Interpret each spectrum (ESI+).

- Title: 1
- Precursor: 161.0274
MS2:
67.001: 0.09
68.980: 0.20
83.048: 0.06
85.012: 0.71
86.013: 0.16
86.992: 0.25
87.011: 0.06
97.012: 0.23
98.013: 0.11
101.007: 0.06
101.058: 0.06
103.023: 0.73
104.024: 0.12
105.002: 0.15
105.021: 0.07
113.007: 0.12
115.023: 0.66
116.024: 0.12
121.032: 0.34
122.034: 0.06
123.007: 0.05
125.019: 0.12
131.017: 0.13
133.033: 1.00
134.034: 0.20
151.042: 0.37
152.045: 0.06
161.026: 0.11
Best ion formula, uncertain: C6H9O3S+. Confidence 0.71. Eluted at 0.3 min.
Peak formulas, by exact mass: 68.980 = C3HS+ | 83.048 = C5H7O+ | 85.012 = C4H5S+ | 97.012 = C5H5S+ | 101.007 = C4H5OS+ | 103.023 = C4H7OS+ | 105.002 = C3H5O2S+ | 115.023 = C5H7OS+ | 131.017 = C5H7O2S+ | 133.033 = C5H9O2S+ | 161.026 = precursor

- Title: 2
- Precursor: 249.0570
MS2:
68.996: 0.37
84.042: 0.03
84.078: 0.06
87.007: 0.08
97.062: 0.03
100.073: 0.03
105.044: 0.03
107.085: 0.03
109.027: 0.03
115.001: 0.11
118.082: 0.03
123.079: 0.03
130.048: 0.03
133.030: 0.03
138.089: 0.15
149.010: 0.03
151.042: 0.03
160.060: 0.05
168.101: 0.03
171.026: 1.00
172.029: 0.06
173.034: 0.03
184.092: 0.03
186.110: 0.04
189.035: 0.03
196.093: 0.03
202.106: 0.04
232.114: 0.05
Low-mass fragments fit 115.001 C4H3O4+, 87.007 C3H3O3+. Eluted at 0.4 min.

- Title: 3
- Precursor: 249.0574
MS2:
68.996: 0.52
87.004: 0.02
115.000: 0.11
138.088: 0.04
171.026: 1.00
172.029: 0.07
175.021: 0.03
Candidate ion formulas, none certain: C7H14NaO8+, score 0.16. Eluted at 0.4 min.

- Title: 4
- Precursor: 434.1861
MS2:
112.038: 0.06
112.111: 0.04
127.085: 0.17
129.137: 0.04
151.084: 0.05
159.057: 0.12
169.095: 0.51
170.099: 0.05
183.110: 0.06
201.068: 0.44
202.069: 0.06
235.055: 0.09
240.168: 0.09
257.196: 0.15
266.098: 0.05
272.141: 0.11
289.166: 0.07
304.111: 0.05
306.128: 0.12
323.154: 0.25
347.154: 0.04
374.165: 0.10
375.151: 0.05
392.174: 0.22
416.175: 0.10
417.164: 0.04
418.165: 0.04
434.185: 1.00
C17H32N5O4S2+; most likely C17H31N5O4S2 as [M+H]+. No structure assigned. Confidence 0.85. Eluted at 0.5 min.
Peak formulas, by exact mass: 112.111 = C7H14N+ | 129.137 = C7H17N2+ | 183.110 = C4H15N4O4+ | 257.196 = C12H25N4O2+ | 374.165 = C15H28N5O2S2+ | 375.151 = C15H27N4O3S2+ | 416.175 = C17H30N5O3S2+ | 417.164 = C17H29N4O4S2+ | 434.185 = precursor

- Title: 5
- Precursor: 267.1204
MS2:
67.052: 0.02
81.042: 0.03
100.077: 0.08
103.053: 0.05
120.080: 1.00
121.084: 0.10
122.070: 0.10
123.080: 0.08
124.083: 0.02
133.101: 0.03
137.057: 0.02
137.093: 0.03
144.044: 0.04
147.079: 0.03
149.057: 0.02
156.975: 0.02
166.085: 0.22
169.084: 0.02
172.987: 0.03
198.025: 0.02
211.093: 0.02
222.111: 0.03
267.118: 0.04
No annotation. Eluted at 0.6 min.

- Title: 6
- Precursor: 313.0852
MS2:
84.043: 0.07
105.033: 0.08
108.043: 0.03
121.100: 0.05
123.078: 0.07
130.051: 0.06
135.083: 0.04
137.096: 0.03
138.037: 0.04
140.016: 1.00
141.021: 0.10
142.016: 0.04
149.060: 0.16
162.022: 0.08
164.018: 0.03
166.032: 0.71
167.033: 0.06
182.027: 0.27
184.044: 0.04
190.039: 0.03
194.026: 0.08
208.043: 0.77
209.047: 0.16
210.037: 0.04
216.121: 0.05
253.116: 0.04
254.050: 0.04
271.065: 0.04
[M+H]+ of C13H16N2O5S, probably Acetaminophen mercapturate, CC(=O)Nc1ccc(O)c(SCC(NC(C)=O)C(=O)O)c1. Class: Carboxylic acids and derivatives. Confidence 0.77. Eluted at 1.6 min.
Peak formulas, by exact mass: 84.043 = C4H6NO+ | 105.033 = C7H5O+ | 121.100 = C9H13+ | 130.051 = C5H8NO3+ (piece *CC(NC(C)=O)C(=O)O) | 138.037 = C7H8NS+ | 140.016 = C6H6NOS+ | 142.016 = C2H8NO4S+ | 149.060 = C9H9O2+ | 162.022 = C5H8NO3S+ (piece *SCC(NC(C)=O)C(=O)O) | 166.032 = C8H8NOS+ | 182.027 = C8H8NO2S+ (piece *Sc1cc(NC(C)=O)ccc1O) | 208.043 = C10H10NO2S+
Ranked candidates for C13H16N2O5S [M+H]+: 0.77 Acetaminophen mercapturate, CC(=O)Nc1ccc(O)c(SCC(NC(C)=O)C(=O)O)c1 | 0.23 something else

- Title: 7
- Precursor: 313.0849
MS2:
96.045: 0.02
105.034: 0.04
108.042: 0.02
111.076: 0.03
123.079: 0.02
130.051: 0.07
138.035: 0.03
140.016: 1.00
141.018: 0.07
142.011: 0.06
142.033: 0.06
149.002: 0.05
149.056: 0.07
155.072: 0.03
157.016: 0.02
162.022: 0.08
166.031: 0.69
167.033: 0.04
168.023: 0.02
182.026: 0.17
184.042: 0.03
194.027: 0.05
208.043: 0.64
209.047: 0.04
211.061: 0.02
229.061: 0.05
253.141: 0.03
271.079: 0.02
[M+H]+ of C13H16N2O5S, probably Acetaminophen mercapturate, CC(=O)Nc1ccc(O)c(SCC(NC(C)=O)C(=O)O)c1. Confidence 0.78. Eluted at 1.6 min.
Peak formulas, by exact mass: 105.034 = C7H5O+ | 130.051 = C5H8NO3+ (piece *CC(NC(C)=O)C(=O)O) | 140.016 = C6H6NOS+ | 142.033 = C6H8NOS+ | 149.002 = C3H5N2O3S+ | 149.056 = C4H9N2O4+ | 162.022 = C5H8NO3S+ (piece *SCC(NC(C)=O)C(=O)O) | 166.031 = C8H8NOS+ | 194.027 = C9H8NO2S+ | 208.043 = C10H10NO2S+ | 229.061 = C12H9N2O3+
Ranked candidates for C13H16N2O5S [M+H]+: 0.78 Acetaminophen mercapturate, CC(=O)Nc1ccc(O)c(SCC(NC(C)=O)C(=O)O)c1 | 0.22 something else

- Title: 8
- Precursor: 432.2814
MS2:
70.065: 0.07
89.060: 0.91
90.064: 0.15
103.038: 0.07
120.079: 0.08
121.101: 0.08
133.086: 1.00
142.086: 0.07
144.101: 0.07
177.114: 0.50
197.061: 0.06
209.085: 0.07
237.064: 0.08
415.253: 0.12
[M+NH4]+ of C18H38O10, probably Nonaethylene glycol, OCCOCCOCCOCCOCCOCCOCCOCCOCCO. Class: Organooxygen compounds. Confidence 0.84. Eluted at 3.6 min.
Peak formulas, by exact mass: 89.060 = C4H9O2+ (piece *CCOCCO) | 103.038 = C4H7O3+ | 121.101 = C9H13+ | 133.086 = C6H13O3+ (piece *CCOCCOCCO) | 177.114 = C8H17O4+ (piece *CCOCCOCCOCCO) | 415.253 = C18H39O10+
Ranked candidates for C18H38O10 [M+NH4]+: 0.84 Nonaethylene glycol, OCCOCCOCCOCCOCCOCCOCCOCCOCCO | 0.16 something else

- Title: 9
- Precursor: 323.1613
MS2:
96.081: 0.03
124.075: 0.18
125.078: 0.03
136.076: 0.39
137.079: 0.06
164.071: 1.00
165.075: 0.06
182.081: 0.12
Best ion formula, uncertain: C16H23N2O5+. Confidence 0.51. Eluted at 3.8 min.
Peak formulas, by exact mass: 124.075 = C7H10NO+ | 136.076 = C8H10NO+ | 164.071 = C9H10NO2+ | 182.081 = C9H12NO3+

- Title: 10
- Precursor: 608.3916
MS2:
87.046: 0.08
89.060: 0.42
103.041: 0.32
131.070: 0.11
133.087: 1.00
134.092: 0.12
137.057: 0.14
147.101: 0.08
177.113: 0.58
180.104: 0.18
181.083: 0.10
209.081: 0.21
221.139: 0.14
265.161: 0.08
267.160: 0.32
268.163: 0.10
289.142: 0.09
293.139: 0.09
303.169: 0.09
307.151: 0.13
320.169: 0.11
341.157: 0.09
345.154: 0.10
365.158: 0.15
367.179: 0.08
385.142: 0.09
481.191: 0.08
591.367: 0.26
[M+NH4]+ of C26H54O14, probably HO-PEG13-OH, OCCOCCOCCOCCOCCOCCOCCOCCOCCOCCOCCOCCOCCO. This scan alone may not settle the call. Confidence 0.80. Eluted at 3.9 min.
Peak formulas, by exact mass: 89.060 = C4H9O2+ (piece *CCOCCO) | 103.041 = C4H7O3+ | 131.070 = C6H11O3+ | 133.087 = C6H13O3+ (piece *CCOCCOCCO) | 147.101 = C7H15O3+ | 177.113 = C8H17O4+ (piece *CCOCCOCCOCCO) | 221.139 = C10H21O5+ (piece *CCOCCOCCOCCOCCO) | 265.161 = C19H21O+ | 267.160 = C15H23O4+ | 289.142 = C17H21O4+ | 293.139 = C16H21O5+ | 320.169 = C14H26NO7+
Ranked candidates for C26H54O14 [M+NH4]+: 0.80 HO-PEG13-OH, OCCOCCOCCOCCOCCOCCOCCOCCOCCOCCOCCOCCOCCO | 0.20 something else

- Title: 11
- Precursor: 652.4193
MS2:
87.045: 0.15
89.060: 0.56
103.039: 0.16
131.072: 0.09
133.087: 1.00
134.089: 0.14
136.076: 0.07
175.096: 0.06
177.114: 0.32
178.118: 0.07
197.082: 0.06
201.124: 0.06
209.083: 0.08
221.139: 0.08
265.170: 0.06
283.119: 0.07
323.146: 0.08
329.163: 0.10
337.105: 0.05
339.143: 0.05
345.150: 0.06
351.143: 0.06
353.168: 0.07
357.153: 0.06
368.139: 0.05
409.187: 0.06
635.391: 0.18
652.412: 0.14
Best ion formula, uncertain: C32H62NO12+. This spectrum alone may not be enough to confirm it. Confidence 0.74. Eluted at 4.0 min.
Peak formulas, by exact mass: 87.045 = C4H7O2+ | 89.060 = C4H9O2+ | 103.039 = C4H7O3+ | 131.072 = C6H11O3+ | 133.087 = C6H13O3+ | 175.096 = C8H15O4+ | 197.082 = C10H13O4+ | 221.139 = C10H21O5+ | 283.119 = C14H19O6+ | 339.143 = C17H23O7+ | 345.150 = C23H21O3+ | 351.143 = C18H23O7+ | 357.153 = C17H25O8+

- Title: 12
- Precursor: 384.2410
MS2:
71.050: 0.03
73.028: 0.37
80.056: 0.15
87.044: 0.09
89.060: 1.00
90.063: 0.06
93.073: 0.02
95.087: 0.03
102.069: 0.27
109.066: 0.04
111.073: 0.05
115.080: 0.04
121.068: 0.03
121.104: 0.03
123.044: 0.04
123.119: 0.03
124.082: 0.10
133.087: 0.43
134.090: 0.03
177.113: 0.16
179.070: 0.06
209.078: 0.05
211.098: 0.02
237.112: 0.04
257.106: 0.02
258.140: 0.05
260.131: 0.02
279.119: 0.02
Low-mass fragments fit 89.060 C4H9O2+, 87.044 C4H7O2+, 73.028 C3H5O2+. Commonly read as 89.060 (polyethylene glycol unit), though other structures fit. Eluted at 4.1 min.

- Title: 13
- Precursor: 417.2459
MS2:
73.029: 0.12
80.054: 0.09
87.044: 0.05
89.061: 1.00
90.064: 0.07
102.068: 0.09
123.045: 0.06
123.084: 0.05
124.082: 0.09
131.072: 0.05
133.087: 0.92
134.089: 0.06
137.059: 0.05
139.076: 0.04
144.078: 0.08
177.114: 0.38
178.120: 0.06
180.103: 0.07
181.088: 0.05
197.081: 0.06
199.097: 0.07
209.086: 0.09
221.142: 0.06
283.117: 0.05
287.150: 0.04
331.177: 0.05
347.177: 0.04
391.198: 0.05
Probably not a sample metabolite as such: magnesium adduct ion, MgC13H37N4O9+. Confidence 0.59. Eluted at 4.2 min.

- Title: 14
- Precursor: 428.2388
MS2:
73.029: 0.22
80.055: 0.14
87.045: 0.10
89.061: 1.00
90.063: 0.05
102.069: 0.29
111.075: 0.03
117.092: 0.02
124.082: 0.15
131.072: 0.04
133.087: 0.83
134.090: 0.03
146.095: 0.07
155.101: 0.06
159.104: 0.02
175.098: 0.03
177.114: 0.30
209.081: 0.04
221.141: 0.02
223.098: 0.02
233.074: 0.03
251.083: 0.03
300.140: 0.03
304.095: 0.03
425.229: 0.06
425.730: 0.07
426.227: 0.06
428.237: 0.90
Low-mass fragments fit 89.061 C4H9O2+, 87.045 C4H7O2+, 73.029 C3H5O2+. Commonly read as 89.061 (polyethylene glycol unit), though other structures fit. Eluted at 4.2 min.

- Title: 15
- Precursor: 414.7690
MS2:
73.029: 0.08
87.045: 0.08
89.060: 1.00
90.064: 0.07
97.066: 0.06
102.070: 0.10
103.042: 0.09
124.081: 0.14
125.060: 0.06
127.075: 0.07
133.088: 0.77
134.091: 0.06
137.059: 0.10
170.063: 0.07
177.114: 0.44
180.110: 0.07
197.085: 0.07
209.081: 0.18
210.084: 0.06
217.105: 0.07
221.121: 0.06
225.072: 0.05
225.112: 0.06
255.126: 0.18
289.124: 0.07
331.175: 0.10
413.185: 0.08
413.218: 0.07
Low-mass fragments fit 89.060 C4H9O2+, 87.045 C4H7O2+, 73.029 C3H5O2+. Commonly read as 89.060 (polyethylene glycol unit), though other structures fit. Eluted at 4.2 min.

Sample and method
Source: Homo sapiens
Mass spectrometer: maXis
Preparation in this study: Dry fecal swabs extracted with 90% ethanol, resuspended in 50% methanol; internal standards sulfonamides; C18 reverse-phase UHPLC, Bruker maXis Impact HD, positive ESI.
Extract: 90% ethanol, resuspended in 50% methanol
Material: feces (swab extract)
Method: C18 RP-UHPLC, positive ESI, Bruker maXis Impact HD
Dataset: feeding study
Repository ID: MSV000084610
